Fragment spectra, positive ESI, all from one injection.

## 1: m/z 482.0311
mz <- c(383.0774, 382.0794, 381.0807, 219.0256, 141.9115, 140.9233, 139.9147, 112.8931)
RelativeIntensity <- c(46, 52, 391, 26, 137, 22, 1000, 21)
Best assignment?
Reads as inorganic or metal-containing ion. A better scan would help confirm this. Retention time: 0.3 min.

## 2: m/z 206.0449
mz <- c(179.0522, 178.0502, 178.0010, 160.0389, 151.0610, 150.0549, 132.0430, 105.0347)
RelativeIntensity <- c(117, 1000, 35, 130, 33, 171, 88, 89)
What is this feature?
[M+H]+ of C10H7NO4; best candidate, uncertain: xanthurenic acid, O=C(O)c1cc(O)c2cccc(O)c2n1. Class: Quinolines and derivatives. Retention time: 0.8 min.
Annotated peaks: 150.0549: C8H8NO2+ (loss of C2O2); 160.0389: C9H6NO2+ (loss of CH2O2); 178.0502: C9H8NO3+ (loss of CO)
Candidates for C10H7NO4 [M+H]+, with the chance of each: xanthurenic acid, O=C(O)c1cc(O)c2cccc(O)c2n1 (66%); 6-hydroxykynurenic acid, O=C(O)c1cc(=O)c2cc(O)ccc2[nH]1 (4%); not listed (30%)

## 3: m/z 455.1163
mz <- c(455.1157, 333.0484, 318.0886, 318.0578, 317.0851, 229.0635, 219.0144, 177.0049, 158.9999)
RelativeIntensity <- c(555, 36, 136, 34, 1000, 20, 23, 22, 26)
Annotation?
Best ion formula, uncertain: C18H24NaO12+. Retention time: 1.1 min.
Annotated peaks: 317.0851: C11H18NaO9+ (loss of C7H6O3); 455.1157: precursor
Candidates for C18H24O12 [M+Na]+, with the chance of each: Apiosylglucosyl 4-hydroxybenzoate, O=C(OC1OC(COC2OCC(O)(CO)C2O)C(O)C(O)C1O)c1ccc(O)cc1 (24%); O=C(O)c1ccc(OC2OC(COC3OCC(O)(CO)C3O)C(O)C(O)C2O)cc1 (8%); Bretschneideroside b, O=Cc1ccc(OC2OC(COC3OCC(O)(CO)C3O)C(O)C(O)C2O)c(O)c1 (5%); not listed (63%)

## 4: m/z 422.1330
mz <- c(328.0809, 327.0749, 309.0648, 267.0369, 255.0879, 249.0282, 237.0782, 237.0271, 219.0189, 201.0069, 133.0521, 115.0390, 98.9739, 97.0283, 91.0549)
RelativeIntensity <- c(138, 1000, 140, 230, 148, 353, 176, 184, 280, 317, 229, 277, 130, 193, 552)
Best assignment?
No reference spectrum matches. Tentative formulas, best first: C15H25N3O9P+ 0.29. Small ions: 115.0390 C5H7O3+, 97.0283 C5H5O2+, 91.0549 C7H7+. Possible markers: 91.0549 (benzyl or tropylium). Retention time: 3.0 min.

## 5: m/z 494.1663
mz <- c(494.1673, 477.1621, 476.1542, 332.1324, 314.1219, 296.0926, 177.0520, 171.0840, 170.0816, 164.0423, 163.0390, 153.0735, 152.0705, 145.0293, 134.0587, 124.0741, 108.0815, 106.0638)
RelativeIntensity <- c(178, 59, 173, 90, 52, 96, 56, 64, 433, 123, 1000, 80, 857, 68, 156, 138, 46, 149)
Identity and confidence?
Ion C23H28NO11+, likely [M+H]+ of C23H27NO11; structure open. Retention time: 3.1 min.
Annotated peaks: 108.0815: C7H10N+; 145.0293: C9H5O2+; 152.0705: C8H10NO2+; 163.0390: C9H7O3+; 170.0816: C8H12NO3+; 296.0926: C17H14NO4+ (loss of C6H14O7); 476.1542: C23H26NO10+ (loss of H2O); 494.1673: precursor
Candidates for C23H27NO11 [M+H]+, with the chance of each: Cc1ncc(COC2OC(COC(=O)C=Cc3ccc(O)c(O)c3)C(O)C(O)C2O)c(CO)c1O (in silico) (13%); not listed (87%)

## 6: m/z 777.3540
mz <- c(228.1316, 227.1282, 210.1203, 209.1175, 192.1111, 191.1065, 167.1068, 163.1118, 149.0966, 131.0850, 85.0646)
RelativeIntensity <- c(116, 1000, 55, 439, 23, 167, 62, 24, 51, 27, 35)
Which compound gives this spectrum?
Best ion formula, uncertain: C36H57O18+. Retention time: 3.2 min.
Annotated peaks: 149.0966: C10H13O+; 167.1068: C10H15O2+; 191.1065: C12H15O2+; 209.1175: C12H17O3+; 227.1282: C12H19O4+
Candidates for C18H28O9 [2M+H]+, with the chance of each: 12:4+3O fatty acyl hexoside, O=C(O)CC1CCC(=O)C1CC=CCCOC1OC(CO)C(O)C(O)C1O (30%); CC=CC(CC1C(=O)CCC1CC(=O)O)OC1OC(CO)C(O)C(O)C1O (8%); not listed (62%)

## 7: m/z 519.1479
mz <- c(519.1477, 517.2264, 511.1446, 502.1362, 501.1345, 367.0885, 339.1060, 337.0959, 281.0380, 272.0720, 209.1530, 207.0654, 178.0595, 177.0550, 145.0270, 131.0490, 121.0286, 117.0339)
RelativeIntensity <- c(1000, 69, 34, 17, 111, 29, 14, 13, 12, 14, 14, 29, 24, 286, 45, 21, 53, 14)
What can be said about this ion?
Best ion formula, uncertain: C23H28NaO12+. Retention time: 3.4 min.
Annotated peaks: 117.0339: C8H5O+; 121.0286: C7H5O2+; 131.0490: C9H7O+; 145.0270: C7H6NaO2+; 177.0550: C10H9O3+; 207.0654: C11H11O4+; 209.1530: C13H21O2+; 339.1060: C14H20NaO8+ (loss of C9H8O4); 367.0885: C13H19O12+ (loss of C10H9Na); 519.1477: precursor

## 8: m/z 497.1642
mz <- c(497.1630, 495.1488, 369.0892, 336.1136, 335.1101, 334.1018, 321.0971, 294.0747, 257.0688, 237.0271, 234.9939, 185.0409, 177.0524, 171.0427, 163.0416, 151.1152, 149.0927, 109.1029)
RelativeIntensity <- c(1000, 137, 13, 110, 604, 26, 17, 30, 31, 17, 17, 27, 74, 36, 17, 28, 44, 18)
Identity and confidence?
[M+Na]+ of C21H30O12; a weak lead is 4-Allyl-o-phenylenebis(beta-D-glucopyranoside), C=CCc1ccc(OC2OC(CO)C(O)C(O)C2O)c(OC2OC(CO)C(O)C(O)C2O)c1 or something close to it. Class: Organooxygen compounds. Retention time: 3.4 min.
Annotated peaks: 177.0524: C8H10NaO3+; 335.1101: C15H20NaO7+ (loss of C6H10O5); 497.1630: precursor
Candidates for C21H30O12 [M+Na]+, with the chance of each: 4-Allyl-o-phenylenebis(beta-D-glucopyranoside), C=CCc1ccc(OC2OC(CO)C(O)C(O)C2O)c(OC2OC(CO)C(O)C(O)C2O)c1 (58%); C=Cc1cc(OC2OC(CO)C(O)C(O)C2O)c(OC2OC(CO)C(O)C(O)C2O)cc1C (5%); not listed (37%)

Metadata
Source given for the study: food metagenome
Mass spectrometer: maXis
This injection: food type: Sage; material: sage; extract: ethanol; setting: food; method: C18 RP-UHPLC, positive mode, Bruker maXis Impact
Dataset: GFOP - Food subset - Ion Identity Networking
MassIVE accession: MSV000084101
